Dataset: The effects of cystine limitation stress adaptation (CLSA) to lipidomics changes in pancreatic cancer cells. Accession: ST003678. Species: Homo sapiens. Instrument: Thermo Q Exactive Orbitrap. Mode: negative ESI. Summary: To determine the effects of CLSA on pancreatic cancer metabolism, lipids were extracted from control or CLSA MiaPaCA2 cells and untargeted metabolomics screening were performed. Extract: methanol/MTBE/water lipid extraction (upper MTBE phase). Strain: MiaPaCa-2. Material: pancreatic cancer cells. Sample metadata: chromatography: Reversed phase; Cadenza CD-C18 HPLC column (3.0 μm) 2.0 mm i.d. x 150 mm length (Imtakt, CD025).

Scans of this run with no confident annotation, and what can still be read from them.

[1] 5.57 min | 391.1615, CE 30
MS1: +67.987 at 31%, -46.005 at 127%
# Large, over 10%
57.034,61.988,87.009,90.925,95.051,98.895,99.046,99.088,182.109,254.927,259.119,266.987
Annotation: Losses from the precursor: C5H8O4 to 259.119. Small ions: 87.009 C3H3O3-, 57.034 C3H5O-.

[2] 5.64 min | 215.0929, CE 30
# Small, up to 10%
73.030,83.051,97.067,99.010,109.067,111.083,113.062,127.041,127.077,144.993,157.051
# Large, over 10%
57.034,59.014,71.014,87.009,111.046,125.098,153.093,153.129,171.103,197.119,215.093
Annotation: Tentative composition C10H15O5-. The spectrum may be mixed.
Fragment ions: 57.034: C3H5O- loss of C7H10O4 | 59.014: C2H3O2- loss of C8H12O3 | 71.014: C3H3O2- loss of C7H12O3 | 73.030: C3H5O2- loss of C7H10O3 | 83.051: C5H7O- loss of C5H8O4 | 87.009: C3H3O3- loss of C7H12O2 | 97.067: C6H9O- loss of C4H6O4 | 99.010: C4H3O3- loss of C6H12O2 | 111.046: C6H7O2- loss of C4H8O3 | 113.062: C6H9O2- loss of C4H6O3 | 125.098: C8H13O- loss of C2H2O4 | 127.041: C6H7O3- loss of C4H8O2 | 127.077: C7H11O2- loss of C3H4O3 | 153.093: C9H13O2- loss of CH2O3 | 157.051: C7H9O4- loss of C3H6O | 171.103: C9H15O3- loss of CO2 | 215.093: C10H15O5- precursor

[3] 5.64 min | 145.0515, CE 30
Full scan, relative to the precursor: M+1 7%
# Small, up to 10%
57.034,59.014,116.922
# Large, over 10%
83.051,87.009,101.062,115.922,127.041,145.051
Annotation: Tentative composition C6H9O4-.
Fragment ions: 57.034: C3H5O- loss of C3H4O3 | 59.014: C2H3O2- loss of C4H6O2 | 83.051: C5H7O- loss of CH2O3 | 87.009: C3H3O3- loss of C3H6O | 101.062: C5H9O2- loss of CO2 | 127.041: C6H7O3- loss of H2O | 145.051: C6H9O4- precursor

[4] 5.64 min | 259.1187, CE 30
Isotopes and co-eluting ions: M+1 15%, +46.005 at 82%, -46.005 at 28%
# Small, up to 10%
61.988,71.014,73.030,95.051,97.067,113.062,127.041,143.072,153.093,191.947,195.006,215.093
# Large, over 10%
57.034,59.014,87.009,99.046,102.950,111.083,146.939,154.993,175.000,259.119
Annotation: Tentative composition C12H19O6-.
Fragment ions: 57.034: C3H5O- | 59.014: C2H3O2- | 71.014: C3H3O2- loss of C9H16O4 | 73.030: C3H5O2- loss of C9H14O4 | 87.009: C3H3O3- loss of C9H16O3 | 95.051: C6H7O- loss of C6H12O5 | 97.067: C6H9O- loss of C6H10O5 | 99.046: C5H7O2- loss of C7H12O4 | 111.083: C7H11O- loss of C5H8O5 | 113.062: C6H9O2- loss of C6H10O4 | 127.041: C6H7O3- loss of C6H12O3 | 143.072: C7H11O3- loss of C5H8O3 | 153.093: C9H13O2- loss of C3H6O4 | 215.093: C10H15O5- loss of C2H4O | 259.119: C12H19O6- precursor

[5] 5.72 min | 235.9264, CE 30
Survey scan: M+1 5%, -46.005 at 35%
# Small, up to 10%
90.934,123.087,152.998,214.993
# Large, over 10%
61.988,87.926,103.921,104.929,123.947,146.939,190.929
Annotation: Reads as inorganic or metal-containing ion.

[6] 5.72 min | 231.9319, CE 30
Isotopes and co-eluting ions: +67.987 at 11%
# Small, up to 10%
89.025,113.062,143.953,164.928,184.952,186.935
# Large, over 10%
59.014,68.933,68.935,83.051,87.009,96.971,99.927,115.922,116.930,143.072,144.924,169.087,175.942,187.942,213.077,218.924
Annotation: Reads as inorganic or metal-containing ion.

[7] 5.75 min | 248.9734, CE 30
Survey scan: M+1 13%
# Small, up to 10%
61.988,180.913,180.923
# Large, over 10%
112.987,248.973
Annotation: Reads as inorganic or metal-containing ion.

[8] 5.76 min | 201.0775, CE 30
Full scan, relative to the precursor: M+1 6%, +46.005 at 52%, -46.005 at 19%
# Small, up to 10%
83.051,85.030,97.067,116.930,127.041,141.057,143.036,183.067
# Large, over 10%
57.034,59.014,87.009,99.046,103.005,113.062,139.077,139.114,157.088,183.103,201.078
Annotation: Tentative composition C9H13O5-.
Fragment ions: 57.034: C3H5O- loss of C6H8O4 | 59.014: C2H3O2- loss of C7H10O3 | 83.051: C5H7O- loss of C4H6O4 | 85.030: C4H5O2- loss of C5H8O3 | 87.009: C3H3O3- loss of C6H10O2 | 97.067: C6H9O- loss of C3H4O4 | 99.046: C5H7O2- loss of C4H6O3 | 103.005: C3H3O4- loss of C6H10O | 113.062: C6H9O2- loss of C3H4O3 | 127.041: C6H7O3- loss of C3H6O2 | 139.077: C8H11O2- loss of CH2O3 | 141.057: C7H9O3- loss of C2H4O2 | 143.036: C6H7O4- loss of C3H6O | 157.088: C8H13O3- loss of CO2 | 183.067: C9H11O4- loss of H2O | 201.078: C9H13O5- precursor

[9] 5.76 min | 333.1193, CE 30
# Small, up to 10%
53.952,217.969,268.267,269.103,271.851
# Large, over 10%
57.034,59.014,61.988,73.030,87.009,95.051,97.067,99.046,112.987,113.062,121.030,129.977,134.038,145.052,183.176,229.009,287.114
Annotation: Tentative composition C14H21O9-. Another ion of the same compound would help confirm this. The spectrum may be mixed.

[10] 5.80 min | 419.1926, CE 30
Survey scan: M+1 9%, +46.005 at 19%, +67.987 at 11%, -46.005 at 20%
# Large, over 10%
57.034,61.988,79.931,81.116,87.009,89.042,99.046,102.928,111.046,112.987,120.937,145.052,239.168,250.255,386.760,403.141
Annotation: Tentative composition C19H31O10-.

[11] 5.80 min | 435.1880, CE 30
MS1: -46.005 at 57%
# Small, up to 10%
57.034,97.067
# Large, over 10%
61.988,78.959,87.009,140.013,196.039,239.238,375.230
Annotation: Small ions: 87.009 C3H3O3-, 57.034 C3H5O-.

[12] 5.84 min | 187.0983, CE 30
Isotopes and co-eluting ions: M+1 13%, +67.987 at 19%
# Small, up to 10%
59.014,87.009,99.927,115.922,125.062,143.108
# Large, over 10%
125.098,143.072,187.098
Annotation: Tentative composition C9H15O4-. The call may need more than this one scan.
Fragment ions: 59.014: C2H3O2- loss of C7H12O2 | 87.009: C3H3O3- loss of C6H12O | 125.062: C7H9O2- loss of C2H6O2 | 125.098: C8H13O- loss of CH2O3 | 143.072: C7H11O3- loss of C2H4O | 143.108: C8H15O2- loss of CO2 | 187.098: C9H15O4- precursor

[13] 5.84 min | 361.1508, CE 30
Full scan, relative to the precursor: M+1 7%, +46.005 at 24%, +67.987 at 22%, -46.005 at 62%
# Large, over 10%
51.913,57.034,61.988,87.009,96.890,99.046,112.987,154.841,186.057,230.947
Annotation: Small ions: 87.009 C3H3O3-, 57.034 C3H5O-.

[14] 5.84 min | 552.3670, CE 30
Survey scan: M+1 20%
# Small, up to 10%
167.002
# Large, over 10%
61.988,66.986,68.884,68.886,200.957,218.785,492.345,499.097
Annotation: Tentative composition C27H55NO8P-. Much of the strong signal is not assigned to this ion.

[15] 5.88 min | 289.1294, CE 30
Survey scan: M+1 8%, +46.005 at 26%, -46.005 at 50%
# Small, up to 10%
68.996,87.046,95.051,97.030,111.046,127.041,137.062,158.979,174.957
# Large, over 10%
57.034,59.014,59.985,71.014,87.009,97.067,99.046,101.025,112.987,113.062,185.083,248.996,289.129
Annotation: Tentative composition C13H21O7-.
Fragment ions: 57.034: C3H5O- | 59.014: C2H3O2- | 71.014: C3H3O2- | 87.009: C3H3O3- | 87.046: C4H7O2- | 95.051: C6H7O- loss of C7H14O6 | 97.030: C5H5O2- loss of C8H16O5 | 97.067: C6H9O- loss of C7H12O6 | 99.046: C5H7O2- loss of C8H14O5 | 101.025: C4H5O3- loss of C9H16O4 | 111.046: C6H7O2- loss of C7H14O5 | 113.062: C6H9O2- loss of C7H12O5 | 127.041: C6H7O3- loss of C7H14O4 | 185.083: C9H13O4- loss of C4H8O3 | 289.129: C13H21O7- precursor

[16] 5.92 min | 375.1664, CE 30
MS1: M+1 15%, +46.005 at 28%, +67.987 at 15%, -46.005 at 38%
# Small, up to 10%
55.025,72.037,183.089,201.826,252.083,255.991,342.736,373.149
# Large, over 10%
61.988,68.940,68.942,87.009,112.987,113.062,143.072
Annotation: Small ions: 143.072 C7H11O3-, 87.009 C3H3O3-.

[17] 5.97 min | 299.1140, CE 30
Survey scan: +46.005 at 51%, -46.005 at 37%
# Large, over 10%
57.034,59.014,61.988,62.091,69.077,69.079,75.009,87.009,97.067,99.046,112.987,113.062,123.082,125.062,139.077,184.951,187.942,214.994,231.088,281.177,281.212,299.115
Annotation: Tentative composition C14H19O7-. This scan alone may not settle the call.

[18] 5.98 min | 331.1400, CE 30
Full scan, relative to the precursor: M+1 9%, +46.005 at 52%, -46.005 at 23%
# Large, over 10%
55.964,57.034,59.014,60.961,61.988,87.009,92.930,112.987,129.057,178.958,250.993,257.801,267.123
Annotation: Losses from the precursor: CH2O2 + H2O to 267.123. Small ions: 87.009 C3H3O3-, 59.014 C2H3O2-, 57.034 C3H5O-.

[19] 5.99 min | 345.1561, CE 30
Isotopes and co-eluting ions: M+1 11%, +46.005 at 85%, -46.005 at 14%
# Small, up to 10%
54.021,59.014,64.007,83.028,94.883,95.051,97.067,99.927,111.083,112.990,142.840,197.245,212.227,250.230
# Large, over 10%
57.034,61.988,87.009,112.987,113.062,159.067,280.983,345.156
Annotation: Tentative composition C16H25O8-. The call may need more than this one scan.
Fragment ions: 57.034: C3H5O- | 59.014: C2H3O2- | 87.009: C3H3O3- | 95.051: C6H7O- | 97.067: C6H9O- | 111.083: C7H11O- | 113.062: C6H9O2- | 159.067: C7H11O4- loss of C9H14O4 | 345.156: C16H25O8- precursor

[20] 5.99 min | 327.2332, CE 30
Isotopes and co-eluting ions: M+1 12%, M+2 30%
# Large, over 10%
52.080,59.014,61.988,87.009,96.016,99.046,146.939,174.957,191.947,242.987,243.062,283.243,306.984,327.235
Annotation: Composition C22H31O2-; not identified further.

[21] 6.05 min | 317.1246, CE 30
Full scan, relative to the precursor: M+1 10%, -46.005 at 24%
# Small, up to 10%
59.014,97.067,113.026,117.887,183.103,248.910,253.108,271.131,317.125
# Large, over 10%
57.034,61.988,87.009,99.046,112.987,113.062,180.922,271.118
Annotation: Tentative composition C14H21O8-. Another ion of the same compound would help confirm this.
Fragment ions: 57.034: C3H5O- | 59.014: C2H3O2- | 87.009: C3H3O3- | 97.067: C6H9O- | 99.046: C5H7O2- | 113.062: C6H9O2- | 183.103: C10H15O3- loss of C4H6O5 | 253.108: C13H17O5- loss of CH2O2 + H2O | 271.118: C13H19O6- loss of CH2O2 | 317.125: C14H21O8- precursor

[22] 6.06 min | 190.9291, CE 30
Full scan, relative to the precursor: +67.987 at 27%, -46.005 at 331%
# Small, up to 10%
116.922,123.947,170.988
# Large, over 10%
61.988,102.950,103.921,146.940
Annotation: Reads as inorganic or metal-containing ion.
